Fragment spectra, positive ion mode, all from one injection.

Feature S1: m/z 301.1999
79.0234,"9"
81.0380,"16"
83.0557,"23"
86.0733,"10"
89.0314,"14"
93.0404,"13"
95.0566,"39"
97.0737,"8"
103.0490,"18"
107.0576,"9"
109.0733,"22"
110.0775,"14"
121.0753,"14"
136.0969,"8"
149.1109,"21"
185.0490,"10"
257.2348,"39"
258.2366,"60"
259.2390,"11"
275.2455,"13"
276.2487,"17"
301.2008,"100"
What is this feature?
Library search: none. No formula scored well. Small ions: 136.0969 C5H14NO3+, 121.0753 C7H9N2+. Retention time: 6.2 min.

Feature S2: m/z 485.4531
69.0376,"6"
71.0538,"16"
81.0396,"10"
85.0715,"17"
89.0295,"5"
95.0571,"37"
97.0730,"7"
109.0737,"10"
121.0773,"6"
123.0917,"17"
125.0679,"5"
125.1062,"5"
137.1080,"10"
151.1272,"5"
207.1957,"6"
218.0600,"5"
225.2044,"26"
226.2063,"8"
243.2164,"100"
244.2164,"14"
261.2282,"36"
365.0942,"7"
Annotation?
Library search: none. No formula scored well. Small ions: 137.1080 C8H13N2+, 123.0917 C7H11N2+. Retention time: 6.0 min.

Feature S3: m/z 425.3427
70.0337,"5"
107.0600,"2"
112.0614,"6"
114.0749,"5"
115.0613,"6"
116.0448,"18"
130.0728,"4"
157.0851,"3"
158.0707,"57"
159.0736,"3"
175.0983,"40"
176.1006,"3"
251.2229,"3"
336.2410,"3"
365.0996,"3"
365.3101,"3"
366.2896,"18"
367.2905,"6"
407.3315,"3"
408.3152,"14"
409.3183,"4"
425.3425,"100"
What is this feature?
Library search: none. No formula scored well. Neutral losses: NH3 to 408.3152. Small ions: 158.0707 C9H8N3+. Retention time: 4.8 min.

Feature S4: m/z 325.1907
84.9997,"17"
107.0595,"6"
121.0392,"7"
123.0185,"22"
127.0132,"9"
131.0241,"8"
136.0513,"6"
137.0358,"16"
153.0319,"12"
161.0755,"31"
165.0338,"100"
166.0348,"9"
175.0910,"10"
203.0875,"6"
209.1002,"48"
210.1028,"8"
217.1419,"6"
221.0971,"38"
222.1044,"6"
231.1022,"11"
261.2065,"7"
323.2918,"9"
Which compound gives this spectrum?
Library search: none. No formula scored well. Small ions: 123.0185 C5H3N2O2+, 107.0595 C6H7N2+. Retention time: 4.9 min.

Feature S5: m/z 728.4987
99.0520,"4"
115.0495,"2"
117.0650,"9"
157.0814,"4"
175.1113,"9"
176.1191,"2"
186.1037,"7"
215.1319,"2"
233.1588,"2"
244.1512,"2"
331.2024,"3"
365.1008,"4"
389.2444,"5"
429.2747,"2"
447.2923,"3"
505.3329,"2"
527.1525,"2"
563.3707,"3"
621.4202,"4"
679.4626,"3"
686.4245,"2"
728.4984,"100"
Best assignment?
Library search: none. No formula scored well. Small ions: 117.0650 C4H9N2O2+, 115.0495 C4H7N2O2+. Retention time: 6.7 min.

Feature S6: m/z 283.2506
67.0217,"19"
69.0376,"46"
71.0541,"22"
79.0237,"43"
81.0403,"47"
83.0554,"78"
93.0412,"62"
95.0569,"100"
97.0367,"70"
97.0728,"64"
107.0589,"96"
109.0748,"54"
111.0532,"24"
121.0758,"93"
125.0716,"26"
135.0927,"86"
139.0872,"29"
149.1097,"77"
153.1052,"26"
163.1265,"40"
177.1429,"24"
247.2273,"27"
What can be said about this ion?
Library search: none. No formula scored well. Small ions: 139.0872 C7H11N2O+, 125.0716 C6H9N2O+. Retention time: 6.3 min.

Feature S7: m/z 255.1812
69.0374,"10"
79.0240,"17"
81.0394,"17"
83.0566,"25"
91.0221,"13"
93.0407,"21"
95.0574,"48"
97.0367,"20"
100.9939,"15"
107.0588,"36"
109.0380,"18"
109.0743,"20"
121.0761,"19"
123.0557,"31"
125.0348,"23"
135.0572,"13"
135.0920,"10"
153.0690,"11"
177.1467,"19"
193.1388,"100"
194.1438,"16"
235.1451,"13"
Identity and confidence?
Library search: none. No formula scored well. Small ions: 135.0920 C8H11N2+, 125.0348 C5H5N2O2+, 123.0557 C6H7N2O+, 121.0761 C7H9N2+. Retention time: 5.2 min.

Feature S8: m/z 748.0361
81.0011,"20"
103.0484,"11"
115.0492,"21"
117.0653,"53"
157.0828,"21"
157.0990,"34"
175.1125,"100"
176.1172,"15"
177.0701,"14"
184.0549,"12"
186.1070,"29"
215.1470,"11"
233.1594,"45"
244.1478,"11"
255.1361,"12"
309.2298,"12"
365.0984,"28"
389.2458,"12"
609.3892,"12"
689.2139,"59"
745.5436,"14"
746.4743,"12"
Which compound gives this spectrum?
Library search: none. No formula scored well. Small ions: 117.0653 C4H9N2O2+. Retention time: 6.7 min.

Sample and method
Source: Amycolatopsis sp. AA4
MS platform: impact HD
Study design: Amycolatopsis sp. AA4 was grown on ISP2 agar and extracted to profile its metabolites by LC-MS/MS. Culture extracts are run alongside uninoculated medium controls, analysis blanks and pooled QC samples.
Strain: AA4
Medium: ISP2 agar
Genome: CP024894
Extract: 50% methanol in water
Time: 4 days
Method: C18 reversed phase, positive ESI, Q-TOF (impact HD)
Dataset: Amycolatopsis sp AA4 - small dataset
Accession: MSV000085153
